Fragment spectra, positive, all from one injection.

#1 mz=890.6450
m/z=319.2417 y=620 label=C24H31+
m/z=337.2528 y=3105 label=C24H33O+
m/z=338.2560 y=690
m/z=354.2793 y=2148 label=C24H36NO+
m/z=355.2844 y=479
m/z=372.2894 y=786 label=C24H38NO2+
m/z=412.2846 y=10000 label=C26H38NO3+
m/z=413.2880 y=3196
m/z=430.2952 y=4175 label=C26H40NO4+
m/z=431.2990 y=1172
m/z=448.3058 y=801 label=C26H42NO5+
m/z=466.3172 y=534 label=C26H44NO6+
m/z=485.2144 y=401
Call: Tentative composition C50H88N3O10+. This ion alone may not settle the call. Confidence 0.58. Retention 7.3 min.

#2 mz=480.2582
m/z=90.0559 y=657
m/z=135.0809 y=2325 label=C9H11O+
m/z=143.0707 y=486 label=C7H11O3+
m/z=151.0392 y=699 label=C8H7O3+
m/z=173.0964 y=2196 label=C12H13O+
m/z=191.1070 y=901 label=C12H15O2+
m/z=209.1176 y=10000 label=C12H17O3+
m/z=210.1209 y=1390
m/z=277.1438 y=1396 label=C16H21O4+
m/z=295.1544 y=864 label=C16H23O5+
m/z=310.0847 y=420
m/z=327.0867 y=1146
m/z=335.2370 y=844 label=C24H31O+
m/z=337.2530 y=646 label=C24H33O+
m/z=418.0103 y=613
m/z=426.3003 y=885
m/z=428.2795 y=484
m/z=435.1087 y=1454
m/z=436.0197 y=468
m/z=436.1108 y=465
m/z=464.2832 y=444
Call: Likely formula C25H34O8 ([M+NH4]+, ion C25H38NO8+). Confidence 0.79. Retention 7.4 min.

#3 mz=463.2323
m/z=117.0551 y=740 label=C5H9O3+
m/z=121.0324 y=1247
m/z=126.0225 y=2163
m/z=135.0809 y=5322 label=C9H11O+
m/z=135.1170 y=435 label=C10H15+
m/z=136.0841 y=471
m/z=143.0706 y=970 label=C7H11O3+
m/z=147.1170 y=472 label=C11H15+
m/z=149.1331 y=458 label=C11H17+
m/z=151.0390 y=517 label=C8H7O3+
m/z=161.1327 y=580 label=C12H17+
m/z=173.0964 y=3250 label=C12H13O+
m/z=175.1484 y=478 label=C13H19+
m/z=189.1638 y=401 label=C14H21+
m/z=191.1071 y=1069 label=C12H15O2+
m/z=201.1641 y=1301 label=C15H21+
m/z=208.0643 y=1180
m/z=209.1175 y=10000 label=C12H17O3+
m/z=210.1210 y=1415
m/z=213.1642 y=501 label=C16H21+
m/z=215.1798 y=1196 label=C16H23+
m/z=227.1433 y=705 label=C16H19O+
m/z=253.1595 y=403 label=C18H21O+
m/z=277.1436 y=964 label=C16H21O4+
m/z=295.1548 y=490 label=C16H23O5+
m/z=317.2264 y=677 label=C24H29+
m/z=321.2588 y=703
m/z=335.2372 y=2384
m/z=339.2686 y=1215
m/z=353.2479 y=1142
m/z=410.2694 y=439
m/z=428.2805 y=541
Call: Likely formula C25H34O8 ([M+H]+, ion C25H35O8+). Class: Benzene and substituted derivatives. Confidence 0.85. Retention 7.4 min.

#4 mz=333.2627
m/z=67.0552 y=1477 label=C5H7+
m/z=69.0709 y=1215 label=C5H9+
m/z=71.0504 y=929
m/z=73.0658 y=2549 label=C4H9O+
m/z=81.0708 y=3176 label=C6H9+
m/z=83.0865 y=1492 label=C6H11+
m/z=85.0656 y=756 label=C5H9O+
m/z=93.0709 y=801 label=C7H9+
m/z=95.0863 y=3811 label=C7H11+
m/z=97.1021 y=1296 label=C7H13+
m/z=101.0605 y=5444 label=C5H9O2+
m/z=105.0707 y=1072 label=C8H9+
m/z=107.0862 y=941 label=C8H11+
m/z=109.1018 y=2698 label=C8H13+
m/z=115.0758 y=2222 label=C6H11O2+
m/z=121.0653 y=10000 label=C8H9O+
m/z=121.1016 y=2272 label=C9H13+
m/z=123.1173 y=2600 label=C9H15+
m/z=129.0550 y=1515 label=C6H9O3+
m/z=135.1173 y=2056 label=C10H15+
m/z=137.1330 y=2021 label=C10H17+
m/z=149.1329 y=967 label=C11H17+
m/z=151.1481 y=818 label=C11H19+
m/z=161.1328 y=723 label=C12H17+
m/z=171.1019 y=1320 label=C9H15O3+
m/z=219.1778 y=801
m/z=219.2109 y=5581 label=C16H27+
m/z=220.2143 y=942
m/z=237.2214 y=2222 label=C16H29O+ (loss of C2H8O4)
m/z=243.2109 y=1464 label=C18H27+ (loss of H10O5)
m/z=261.2221 y=714 label=C18H29O+ (loss of H8O4)
m/z=265.9868 y=1035
m/z=267.9770 y=781
m/z=279.2320 y=1218 label=C18H31O2+ (loss of 3 H2O)
m/z=285.9883 y=2422
m/z=286.9876 y=950
Call: Likely formula C18H36O5 ([M+H]+, ion C18H37O5+). Confidence 0.87. Retention 7.4 min.

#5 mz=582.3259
m/z=76.0403 y=2202 label=C2H6NO2+
m/z=85.0656 y=457 label=C5H9O+
m/z=135.0807 y=1565 label=C9H11O+
m/z=158.0813 y=1871 label=C7H12NO3+
m/z=159.1170 y=736 label=C12H15+
m/z=173.0962 y=1538 label=C12H13O+
m/z=199.1486 y=886 label=C15H19+
m/z=209.1164 y=948
m/z=209.1326 y=2710 label=C16H17+
m/z=210.1367 y=443
m/z=211.1485 y=512 label=C16H19+
m/z=213.1639 y=1217 label=C16H21+
m/z=223.1485 y=428 label=C17H19+
m/z=225.1637 y=518 label=C17H21+
m/z=227.1431 y=3306 label=C16H19O+
m/z=227.1780 y=964
m/z=228.1465 y=638
m/z=229.1592 y=466 label=C16H21O+
m/z=241.1589 y=502 label=C17H21O+
m/z=241.1950 y=532 label=C18H25+
m/z=295.2420 y=412 label=C22H31+
m/z=319.2422 y=5322 label=C24H31+
m/z=320.2458 y=1458
m/z=325.1281 y=423 label=C16H21O7+
m/z=337.2526 y=9312 label=C24H33O+
m/z=338.2560 y=2651
m/z=412.2844 y=10000 label=C26H38NO3+
m/z=413.2877 y=3110
Call: Tentative composition C30H48NO10+. This ion alone may not settle the call. Confidence 0.58. Retention 7.4 min.

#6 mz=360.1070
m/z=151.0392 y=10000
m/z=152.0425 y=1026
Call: Ranked ion formulas (unconfirmed): C18H18NO7+ (score 0.82, explains 75%). Retention 7.4 min.

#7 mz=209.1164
m/z=86.0972 y=510
m/z=107.0497 y=450 label=C7H7O+
m/z=135.0809 y=10000 label=C9H11O+ (loss of C3H6O2)
m/z=136.0841 y=985
m/z=209.1175 y=2213 label=C12H17O3+ precursor
Call: Ion formula C12H17O3+; adduct and structure open. This scan alone may not settle the call. Confidence 0.94. Retention 7.4 min.

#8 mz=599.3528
m/z=76.0403 y=745 label=C2H6NO2+
m/z=158.0812 y=648 label=C7H12NO3+
m/z=209.1327 y=910 label=C16H17+
m/z=213.1639 y=440 label=C16H21+
m/z=227.1431 y=1099 label=C16H19O+
m/z=319.2422 y=2230 label=C24H31+
m/z=320.2456 y=662
m/z=337.2527 y=5957
m/z=338.2559 y=1659
m/z=412.2845 y=10000 label=C23H40O6+•
m/z=413.2878 y=3042
m/z=414.2908 y=421
Call: Likely formula C30H47NO10 ([M+NH4]+, ion C30H51N2O10+). This ion alone may not settle the call. Confidence 0.71. Retention 7.4 min.

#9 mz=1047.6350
m/z=158.0812 y=457 label=C7H12NO3+
m/z=209.1330 y=500 label=C16H17+
m/z=227.1433 y=641 label=C16H19O+
m/z=319.2421 y=1548 label=C24H31+
m/z=337.2527 y=4675 label=C24H33O+
m/z=338.2560 y=1212
m/z=412.2845 y=10000 label=C26H38NO3+
m/z=413.2877 y=2722
m/z=430.2953 y=710 label=C26H40NO4+
Call: Tentative composition C56H91N2O16+. Confidence 0.72. Retention 7.4 min.
Candidates for C28H45NO8 [2M+H]+, with the chance of each: CC(CCC(=O)NCC(=O)O)C1CCC2C3C(O)CC4CC(OC(=O)CO)CCC4(C)C3CC(O)C12C (in silico), p=0.16 | other, p=0.84

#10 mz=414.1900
m/z=76.0403 y=6724 label=C2H6NO2+
m/z=81.0706 y=1515 label=C6H9+
m/z=105.0710 y=669 label=C8H9+
m/z=107.0861 y=1624 label=C8H11+
m/z=121.1018 y=732 label=C9H13+
m/z=131.0859 y=811 label=C10H11+
m/z=145.1015 y=722 label=C11H13+
m/z=147.1168 y=844 label=C11H15+
m/z=158.0813 y=4741 label=C7H12NO3+
m/z=159.1165 y=1859 label=C12H15+
m/z=161.1325 y=812 label=C12H17+
m/z=185.1324 y=1315 label=C14H17+
m/z=199.1478 y=2891 label=C15H19+
m/z=209.1328 y=4399 label=C16H17+
m/z=210.1364 y=1722
m/z=211.1496 y=1226 label=C16H19+
m/z=213.1273 y=864 label=C15H17O+
m/z=213.1637 y=3657 label=C16H21+
m/z=225.1640 y=1433 label=C17H21+
m/z=227.1440 y=4451 label=C16H19O+
m/z=227.1793 y=2235 label=C17H23+
m/z=228.1464 y=1520
m/z=228.1834 y=854
m/z=229.1589 y=708 label=C16H21O+
m/z=237.1274 y=861 label=C17H17O+
m/z=241.1576 y=659
m/z=241.1957 y=1863 label=C18H25+
m/z=265.1230 y=3179 label=C18H17O2+
m/z=267.1389 y=754 label=C18H19O2+
m/z=295.2416 y=653
m/z=319.2415 y=5884
m/z=320.2477 y=3679
m/z=336.1603 y=1918 label=C21H22NO3+ (loss of C2H6O3)
m/z=337.2525 y=10000
m/z=338.2557 y=5557
m/z=412.2840 y=6006
Call: Tentative composition C23H28NO6+. This scan alone may not settle the call. Confidence 0.77. Retention 7.4 min.

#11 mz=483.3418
m/z=76.0402 y=679 label=C2H6NO2+
m/z=158.0813 y=678 label=C7H12NO3+ (piece *C(C)CCC(=O)NCC(=O)O)
m/z=213.1641 y=442 label=C16H21+
m/z=227.1434 y=653 label=C16H19O+
m/z=319.2423 y=1633 label=C24H31+
m/z=320.2458 y=467
m/z=337.2525 y=4485 label=C24H33O+
m/z=338.2563 y=1199
m/z=412.2845 y=10000 label=C26H38NO3+ (loss of H9NO3)
m/z=413.2879 y=3215
m/z=430.2950 y=1456 label=C26H40NO4+ (loss of 2 H2O + NH3)
m/z=431.2982 y=509
Call: Likely glycocholic acid, CC(CCC(=O)NCC(=O)O)C1CCC2C3C(O)CC4CC(O)CCC4(C)C3CC(O)C12C (C26H43NO6, [M+NH4]+). Class: Steroids and steroid derivatives. Confidence 0.70. Retention 7.4 min.
Candidates for C26H43NO6 [M+NH4]+, with the chance of each: glycocholic acid, CC(CCC(=O)NCC(=O)O)C1CCC2C3C(O)CC4CC(O)CCC4(C)C3CC(O)C12C, p=0.70 | glycohyocholic acid, CC(CCC(=O)NCC(=O)O)C1CCC2C3C(O)C(O)C4CC(O)CCC4(C)C3CCC12C, p=0.06 | CC(CCC(=O)NCC(=O)O)C1CCC2C3(O)CCC4CC(O)CCC4(C)C3CC(O)C12C, p=0.03 | other, p=0.21

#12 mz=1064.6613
m/z=319.2422 y=690 label=C24H31+
m/z=337.2525 y=2903 label=C24H33O+
m/z=338.2559 y=720
m/z=412.2845 y=10000 label=C26H38NO3+
m/z=413.2877 y=2871
m/z=430.2950 y=1160 label=C26H40NO4+
m/z=546.3061 y=472
Call: Tentative composition C56H94N3O16+. This ion alone may not settle the call. Confidence 0.69. Retention 7.4 min.

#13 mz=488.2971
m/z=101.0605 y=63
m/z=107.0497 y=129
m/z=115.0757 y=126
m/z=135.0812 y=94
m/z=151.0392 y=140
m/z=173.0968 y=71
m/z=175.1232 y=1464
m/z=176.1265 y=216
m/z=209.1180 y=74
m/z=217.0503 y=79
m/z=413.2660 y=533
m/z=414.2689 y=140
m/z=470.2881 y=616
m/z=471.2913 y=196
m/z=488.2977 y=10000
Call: Ion formula C26H43NNaO6+; adduct and structure open. This scan alone may not settle the call. Retention 7.4 min.

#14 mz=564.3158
m/z=73.0658 y=590 label=C4H9O+
m/z=76.0403 y=2942 label=C2H6NO2+
m/z=85.0655 y=573 label=C5H9O+
m/z=89.0243 y=710 label=C3H5O3+
m/z=133.0654 y=582 label=C9H9O+
m/z=135.0809 y=10000 label=C9H11O+
m/z=136.0842 y=645
m/z=158.0814 y=2399 label=C7H12NO3+
m/z=159.1171 y=713 label=C12H15+
m/z=161.0961 y=794 label=C11H13O+
m/z=173.0451 y=701 label=C7H9O5+
m/z=173.0963 y=6582 label=C12H13O+
m/z=174.1001 y=630
m/z=191.0555 y=2360 label=C7H11O6+
m/z=191.1068 y=2078 label=C12H15O2+
m/z=199.1485 y=1384 label=C15H19+
m/z=209.1173 y=5503 label=C12H17O3+
m/z=209.1335 y=2539 label=C16H17+
m/z=211.1492 y=700 label=C16H19+
m/z=213.1640 y=1418 label=C16H21+
m/z=225.1635 y=509 label=C17H21+
m/z=227.1431 y=3665 label=C16H19O+
m/z=227.1774 y=1001
m/z=228.1477 y=708
m/z=241.1954 y=700 label=C18H25+
m/z=263.1617 y=568
m/z=281.1758 y=514 label=C16H25O4+
m/z=295.2418 y=648 label=C22H31+
m/z=319.2425 y=5498 label=C24H31+
m/z=320.2453 y=1292
m/z=325.1288 y=1364 label=C16H21O7+
m/z=335.2368 y=1259 label=C24H31O+
m/z=337.2528 y=9409 label=C24H33O+
m/z=338.2564 y=2367
m/z=412.2845 y=9238 label=C26H38NO3+
m/z=413.2883 y=2568
Call: Likely formula C30H45NO9 ([M+H]+, ion C30H46NO9+). This scan alone may not settle the call. Confidence 0.72. Retention 7.4 min.

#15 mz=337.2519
m/z=101.0604 y=807
m/z=105.0705 y=422 label=C8H9+
m/z=121.0653 y=10000 label=C8H9O+
m/z=125.0602 y=773
m/z=141.0914 y=546
m/z=194.1181 y=1443
m/z=209.1329 y=1730 label=C16H17+
m/z=227.1431 y=1111 label=C16H19O+
m/z=319.2424 y=1282 label=C24H31+ (loss of H2O)
m/z=337.2526 y=2065 label=C24H33O+ precursor
Call: Tentative composition C24H33O+. May be an in-source fragment. Confidence 0.69. Retention 7.4 min.

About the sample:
Source: Fusarium fujikuroi
Instrument: Q Exactive
Medium: low-nitrogen ICI medium (6 mM NH4NO3)
Treatment: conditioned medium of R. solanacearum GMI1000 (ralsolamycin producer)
Material: culture extract
Study: Fusarium
Keywords: Co-Culture 10% ICI 100% ICI
